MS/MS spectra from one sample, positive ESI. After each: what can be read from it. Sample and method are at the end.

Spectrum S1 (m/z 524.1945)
# strong, over 30%
248.092 [C13H14NO4+]
# medium, 10 to 30%
266.102 [C13H16NO5+], 370.128 [C20H20NO6+], 137.060, 196.097 [C10H14NO3+], 204.102 [C12H14NO2+]
# weak, up to 10%
390.154 [C20H24NO7+], 222.112 [C12H16NO3+], 524.191 [precursor], 222.077
Annotation?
Best ion formula, uncertain: C25H34NO9S+. Another ion of the same compound would help confirm this. (p = 0.59). Eluted at 249 s.

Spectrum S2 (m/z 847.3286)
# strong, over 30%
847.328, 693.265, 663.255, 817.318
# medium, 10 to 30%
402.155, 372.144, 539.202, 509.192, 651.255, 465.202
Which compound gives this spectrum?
Precursor loses CH2O to 817.318. Eluted at 257 s.

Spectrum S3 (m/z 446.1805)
# strong, over 30%
446.182 [precursor]
# medium, 10 to 30%
137.060, 292.082 [C14H14NO6+]
# weak, up to 10%
87.045 [C4H7O2+], 292.118 [C15H18NO5+], 308.113 [C15H18NO6+], 310.093 [C14H16NO7+], 360.143 [C19H22NO6+], 250.108 [C13H16NO4+], 310.129 [C15H20NO6+]
Which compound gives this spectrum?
The ion is C23H28NO8+. A better scan would help confirm this. (p = 0.92). Eluted at 260 s.

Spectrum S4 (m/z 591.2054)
# strong, over 30%
591.204 [precursor]
# medium, 10 to 30%
232.070 [C11H13NaO4+•], 165.055 [C9H9O3+]
# weak, up to 10%
381.115 [C16H22NaO9+], 166.058, 201.037 [C6H10NaO6+], 185.042 [C6H10NaO5+], 113.021 [C3H6NaO3+], 203.053 [C6H12NaO6+], 225.076 [C11H13O5+]
Annotation?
Best ion formula, uncertain: C27H36NaO13+. (p = 0.57). Eluted at 260 s.

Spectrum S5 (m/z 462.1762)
# strong, over 30%
294.097 [C14H16NO6+], 462.175 [precursor]
# medium, 10 to 30%
266.102 [C13H16NO5+], 250.107 [C13H16NO4+], 137.060
# weak, up to 10%
276.086 [C14H14NO5+], 121.065 [C8H9O+], 430.149 [C22H24NO8+], 308.113 [C15H18NO6+], 388.139
What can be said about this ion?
Best ion formula, uncertain: C23H28NO9+. Another ion of the same compound would help confirm this. (p = 0.60). Eluted at 263 s.

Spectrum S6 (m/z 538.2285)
# strong, over 30%
137.060, 311.128 [C19H19O4+], 175.075 [C11H11O2+]
# medium, 10 to 30%
161.060 [C10H9O2+], 323.128, 279.102 [C18H15O3+], 341.138 [C20H21O5+]
# weak, up to 10%
187.075 [C12H11O2+], 329.138 [C19H21O5+], 291.101 [C19H15O3+]
Annotation?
[M+NH4]+ of C26H32O11; a weak lead is COc1cc(C2Oc3c(OC)cc(C=CCO)cc3C2COC2OC(CO)C(O)C(O)C2O)ccc1O or something close to it. Class: 2-arylbenzofuran flavonoids. (p = 0.51). Eluted at 265 s.
Chance of each structure for C26H32O11 [M+NH4]+: Dehydrodiconiferyl alcohol 4-O-beta-D-glucopyranoside, COc1cc(C2Oc3c(OC)cc(C=CCO)cc3C2CO)ccc1OC1OC(CO)C(O)C(O)C1O 0.30; COc1cc(C2Oc3c(OC)cc(C=CCO)cc3C2COC2OC(CO)C(O)C(O)C2O)ccc1O 0.05; COc1cc(C2Oc3c(OC)cc(C=CCOC4OC(CO)C(O)C(O)C4O)cc3C2CO)ccc1O 0.05; none of these 0.60

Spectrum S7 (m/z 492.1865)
# strong, over 30%
492.186 [precursor], 324.108 [C15H18NO7+]
# medium, 10 to 30%
280.082 [C13H14NO6+], 448.160 [C22H26NO9+], 137.060
# weak, up to 10%
460.159 [C23H26NO9+], 236.092 [C12H14NO4+], 280.118 [C14H18NO5+], 306.097 [C15H16NO6+], 338.124 [C16H20NO7+]
What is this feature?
Best ion formula, uncertain: C24H30NO10+. A better scan would help confirm this. (p = 0.78). Eluted at 266 s.

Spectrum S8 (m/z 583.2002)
# strong, over 30%
583.198 [precursor], 401.120 [C19H22NaO8+]
# medium, 10 to 30%
373.126 [C18H22NaO7+]
# weak, up to 10%
205.068 [C6H14NaO6+], 369.094, 233.063 [C7H14NaO7+], 421.186 [C22H29O8+], 151.039 [C8H7O3+], 229.071 [C10H13O6+], 252.087
Identity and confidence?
C25H36NaO14+; most likely C25H36O14 as [M+Na]+. No structure assigned. (p = 0.87). Eluted at 267 s.

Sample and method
Organism: Olea europaea
Instrument: Orbitrap Fusion
Study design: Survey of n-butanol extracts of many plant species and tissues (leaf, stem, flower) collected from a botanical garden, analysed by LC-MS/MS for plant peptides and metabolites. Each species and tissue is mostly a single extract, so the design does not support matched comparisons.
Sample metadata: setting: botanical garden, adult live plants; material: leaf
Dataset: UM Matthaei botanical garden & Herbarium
Tags: Plant peptides
